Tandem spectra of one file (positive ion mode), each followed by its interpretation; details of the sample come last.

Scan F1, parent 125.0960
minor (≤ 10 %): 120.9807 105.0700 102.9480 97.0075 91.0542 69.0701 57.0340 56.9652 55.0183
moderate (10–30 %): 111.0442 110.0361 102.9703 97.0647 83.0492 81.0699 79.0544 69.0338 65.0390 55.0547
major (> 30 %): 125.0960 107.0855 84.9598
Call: Likely formula C8H12O ([M+H]+, ion C8H13O+). Estimated probability 0.74. tR 49 s.
Fragment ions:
- 55.0183 C3H3O+ loss of C5H10
- 55.0547 C4H7+ loss of C4H6O
- 57.0340 C3H5O+ loss of C5H8
- 65.0390 C5H5+ loss of C3H8O
- 69.0338 C4H5O+ loss of C4H8
- 69.0701 C5H9+ loss of C3H4O
- 79.0544 C6H7+ loss of C2H6O
- 81.0699 C6H9+ loss of C2H4O
- 83.0492 C5H7O+ loss of C3H6
- 91.0542 C7H7+ loss of CH6O
- 97.0647 C6H9O+ loss of C2H4
- 107.0855 C8H11+ loss of H2O
- 125.0960 C8H13O+ precursor
Chance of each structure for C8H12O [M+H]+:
- 3,6-dimethylcyclohex-3-en-1-one, CC1=CCC(C)C(=O)C1 (0.05)
- 4,5-dimethylcyclohex-3-en-1-one, CC1=CCC(=O)CC1C (0.04)
- 3,5-Dimethyl-2-cyclohexen-1-one, CC1=CC(=O)CC(C)C1 (0.03)
- none of these (0.88)

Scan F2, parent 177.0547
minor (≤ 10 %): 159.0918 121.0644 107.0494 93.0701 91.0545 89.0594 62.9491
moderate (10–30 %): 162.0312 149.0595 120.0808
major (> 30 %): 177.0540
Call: Losses from the precursor: CO to 149.0595, C3H2O3 to 91.0545. By mass alone: 107.0494 C7H7O+, 91.0545 C7H7+. Commonly read as 91.0545 (benzyl or tropylium), though other structures fit. Formula: undetermined. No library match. tR 51 s.

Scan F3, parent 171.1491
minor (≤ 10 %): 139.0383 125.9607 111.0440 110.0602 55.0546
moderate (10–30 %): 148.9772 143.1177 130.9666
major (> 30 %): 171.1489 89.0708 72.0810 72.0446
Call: [M+H]+ of C9H18N2O; best candidate, uncertain: 3-Cyclohexyl-1,1-dimethylurea, CN(C)C(=O)NC1CCCCC1. This scan alone may not settle the call. Estimated probability 0.51. tR 51 s.
Fragment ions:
- 55.0546 C4H7+
- 72.0446 C3H6NO+ loss of C6H13N
- 72.0810 C4H10N+ loss of C5H9NO
- 89.0708 C3H9N2O+ loss of C6H10
- 143.1177 C7H15N2O+ loss of C2H4
- 171.1489 C9H19N2O+ precursor
Chance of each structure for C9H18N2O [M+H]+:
- 3-Cyclohexyl-1,1-dimethylurea, CN(C)C(=O)NC1CCCCC1 (0.51)
- none of these (0.49)

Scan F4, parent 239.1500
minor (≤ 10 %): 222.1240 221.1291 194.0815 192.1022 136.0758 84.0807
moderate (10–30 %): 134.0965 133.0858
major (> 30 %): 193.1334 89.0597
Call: By mass alone: 134.0965 C9H12N+, 133.0858 C6H13O3+, 89.0597 C4H9O2+, 84.0807 C5H10N+. Commonly read as 133.0858 (polyethylene glycol unit), 89.0597 (polyethylene glycol unit), though other structures fit. Formula: undetermined. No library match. tR 52 s.

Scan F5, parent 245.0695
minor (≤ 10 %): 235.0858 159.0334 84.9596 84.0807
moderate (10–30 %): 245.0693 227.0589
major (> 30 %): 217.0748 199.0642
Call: Likely metal adduct ion. Estimated probability 0.85. tR 53 s.

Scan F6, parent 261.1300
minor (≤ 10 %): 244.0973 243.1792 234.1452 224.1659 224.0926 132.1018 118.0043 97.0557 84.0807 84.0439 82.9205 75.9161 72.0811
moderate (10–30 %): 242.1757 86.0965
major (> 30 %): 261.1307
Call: By mass alone: 84.0439 C4H6NO+. Commonly read as 84.0439 (glutamate or glutamine fragment), though other structures fit. Formula: undetermined. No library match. tR 53 s.

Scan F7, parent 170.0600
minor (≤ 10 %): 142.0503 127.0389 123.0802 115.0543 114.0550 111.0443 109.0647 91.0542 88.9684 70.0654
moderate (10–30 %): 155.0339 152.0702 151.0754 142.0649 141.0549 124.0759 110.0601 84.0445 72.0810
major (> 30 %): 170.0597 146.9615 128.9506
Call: Ion formula probably C11H8NO+. This scan alone may not settle the call. tR 54 s.

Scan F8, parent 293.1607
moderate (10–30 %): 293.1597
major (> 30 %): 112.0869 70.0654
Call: Ion formula probably C14H21N4O3+. Estimated probability 0.58. tR 55 s.
Fragment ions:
- 70.0654 C4H8N+
- 112.0869 C5H10N3+
- 293.1597 C14H21N4O3+ precursor

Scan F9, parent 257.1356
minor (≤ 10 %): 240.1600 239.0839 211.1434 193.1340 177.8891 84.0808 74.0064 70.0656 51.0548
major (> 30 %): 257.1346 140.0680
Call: By mass alone: 84.0808 C5H10N+. Commonly read as 84.0808 (lysine or pipecolate immonium), though other structures fit. Formula: undetermined. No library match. tR 56 s.

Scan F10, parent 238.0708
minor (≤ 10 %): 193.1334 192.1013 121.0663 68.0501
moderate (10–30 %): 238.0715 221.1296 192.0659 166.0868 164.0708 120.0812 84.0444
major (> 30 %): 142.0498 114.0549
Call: [M+H]+ of C11H11NO5; best candidate, uncertain: O=C(CN1C(=O)CCC1C(=O)O)c1ccco1. Class: Carboxylic acids and derivatives. Estimated probability 0.69. tR 56 s.
Fragment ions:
- 68.0501 C4H6N+
- 84.0444 C4H6NO+
- 114.0549 C5H8NO2+
- 120.0812 C8H10N+
- 142.0498 C6H8NO3+ loss of C5H4O2
- 164.0708 C9H10NO2+ loss of C2H2O3
- 166.0868 C9H12NO2+ loss of C2O3
- 192.0659 C10H10NO3+ loss of CH2O2
- 238.0715 C11H12NO5+ precursor
Chance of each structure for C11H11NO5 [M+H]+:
- O=C(CN1C(=O)CCC1C(=O)O)c1ccco1 (0.69)
- none of these (0.31)

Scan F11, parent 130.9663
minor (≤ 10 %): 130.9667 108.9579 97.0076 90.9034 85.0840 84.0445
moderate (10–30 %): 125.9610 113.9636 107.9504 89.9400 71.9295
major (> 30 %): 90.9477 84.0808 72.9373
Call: Likely inorganic or metal-containing ion. Estimated probability 0.80. tR 57 s.

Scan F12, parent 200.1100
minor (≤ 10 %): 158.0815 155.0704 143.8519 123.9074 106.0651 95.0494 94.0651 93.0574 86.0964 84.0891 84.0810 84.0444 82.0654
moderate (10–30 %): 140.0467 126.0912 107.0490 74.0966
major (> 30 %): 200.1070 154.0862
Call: By mass alone: 126.0912 C7H12NO+, 95.0494 C6H7O+, 94.0651 C6H8N+, 86.0964 C5H12N+, 84.0810 C5H10N+, 84.0444 C4H6NO+, 82.0654 C5H8N+, 74.0966 C4H12N+. Formula: undetermined. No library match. tR 58 s.

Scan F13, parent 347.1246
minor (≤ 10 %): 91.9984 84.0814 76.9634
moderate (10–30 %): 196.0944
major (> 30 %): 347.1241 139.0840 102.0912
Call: Ion formula probably C17H19N2O6+. This scan alone may not settle the call. tR 59 s.

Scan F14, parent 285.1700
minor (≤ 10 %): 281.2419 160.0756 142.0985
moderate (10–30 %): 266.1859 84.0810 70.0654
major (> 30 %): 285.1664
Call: By mass alone: 84.0810 C5H10N+, 70.0654 C4H8N+. Commonly read as 84.0810 (lysine or pipecolate immonium), 70.0654 (proline immonium), though other structures fit. Formula: undetermined. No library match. tR 59 s.

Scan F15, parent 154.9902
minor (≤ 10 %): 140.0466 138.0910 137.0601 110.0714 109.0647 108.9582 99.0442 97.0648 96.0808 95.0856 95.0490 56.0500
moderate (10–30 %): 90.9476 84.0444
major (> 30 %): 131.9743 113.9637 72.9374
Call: Likely inorganic or metal-containing ion. Estimated probability 0.80. tR 62 s.

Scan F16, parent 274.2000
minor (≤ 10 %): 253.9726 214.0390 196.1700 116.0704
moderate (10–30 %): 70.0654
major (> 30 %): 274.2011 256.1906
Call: Ion formula probably C14H28NO4+. Estimated probability 0.83. tR 64 s.
Fragment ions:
- 70.0654 C4H8N+
- 116.0704 C5H10NO2+
- 196.1700 C12H22NO+ loss of C2H6O3
- 256.1906 C14H26NO3+ loss of H2O
- 274.2011 C14H28NO4+ precursor

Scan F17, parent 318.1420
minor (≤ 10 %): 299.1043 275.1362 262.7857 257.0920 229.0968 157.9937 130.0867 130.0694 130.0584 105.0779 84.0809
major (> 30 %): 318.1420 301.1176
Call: Losses from the precursor: HNCO to 275.1362. By mass alone: 130.0867 C6H12NO2+, 84.0809 C5H10N+. Formula: undetermined. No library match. tR 66 s.

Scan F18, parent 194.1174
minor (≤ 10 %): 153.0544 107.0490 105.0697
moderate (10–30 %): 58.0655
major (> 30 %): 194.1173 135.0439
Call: Likely formula C11H16NO2 ([M]+, ion C11H16NO2+). Estimated probability 0.87. tR 66 s.
Fragment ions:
- 58.0655 C3H8N+
- 105.0697 C8H9+ loss of C3H7NO2
- 107.0490 C7H7O+ loss of C4H9NO
- 135.0439 C8H7O2+ loss of C3H9N
- 194.1173 C11H16NO2+ precursor
Chance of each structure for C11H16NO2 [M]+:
- (4-carboxyphenyl)methyl-trimethylazanium, C[N+](C)(C)Cc1ccc(C(=O)O)cc1 (0.53)
- (3-carboxyphenyl)methyl-trimethylazanium, C[N+](C)(C)Cc1cccc(C(=O)O)c1 (0.06)
- none of these (0.41)

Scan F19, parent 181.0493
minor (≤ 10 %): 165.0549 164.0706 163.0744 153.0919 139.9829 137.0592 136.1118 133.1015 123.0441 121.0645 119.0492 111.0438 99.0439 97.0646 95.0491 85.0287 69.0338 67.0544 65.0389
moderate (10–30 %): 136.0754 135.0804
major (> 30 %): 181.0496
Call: Likely formula C9H8O4 ([M+H]+, ion C9H9O4+). tR 68 s.

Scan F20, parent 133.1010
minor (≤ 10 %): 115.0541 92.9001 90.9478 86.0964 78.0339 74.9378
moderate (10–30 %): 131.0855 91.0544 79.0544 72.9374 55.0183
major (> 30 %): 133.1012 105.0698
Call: Likely formula C10H14O ([M+H-H2O]+, ion C10H13+). This scan alone may not settle the call. Estimated probability 0.80. tR 68 s.
Fragment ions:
- 79.0544 C6H7+ loss of C4H6
- 91.0544 C7H7+ loss of C3H6
- 105.0698 C8H9+ loss of C2H4
- 133.1012 C10H13+ precursor

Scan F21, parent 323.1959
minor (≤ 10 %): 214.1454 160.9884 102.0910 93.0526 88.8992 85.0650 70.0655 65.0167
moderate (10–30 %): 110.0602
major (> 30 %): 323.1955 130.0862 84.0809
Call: Ion formula probably C17H27N2O4+. Estimated probability 0.73. tR 69 s.
Fragment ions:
- 70.0655 C4H8N+
- 84.0809 C5H10N+
- 85.0650 C5H9O+
- 102.0910 C5H12NO+
- 110.0602 C6H8NO+
- 130.0862 C6H12NO2+
- 323.1955 C17H27N2O4+ precursor

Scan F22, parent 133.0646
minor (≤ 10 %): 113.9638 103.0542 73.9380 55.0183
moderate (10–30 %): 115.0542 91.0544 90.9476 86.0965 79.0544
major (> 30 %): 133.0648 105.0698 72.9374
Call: Losses from the precursor: H2O to 115.0542, CO to 105.0698, C2H2O to 91.0544. By mass alone: 115.0542 C9H7+, 105.0698 C8H9+, 103.0542 C8H7+, 91.0544 C7H7+, 86.0965 C5H12N+, 79.0544 C6H7+, 55.0183 C3H3O+. Commonly read as 91.0544 (benzyl or tropylium), though other structures fit. Formula: undetermined. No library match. tR 70 s.

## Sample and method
Source: Homo sapiens
Mass spectrometer: Q Exactive
Method: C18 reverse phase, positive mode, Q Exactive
Time: visit 2
Material: stool
Extract: ethanol-water (9:1)
Treatment: baseline (normal sleep)
Study: ONR Primary - Stool
Keywords: metabolomics, GNPS, Humans, Sleep
Accession: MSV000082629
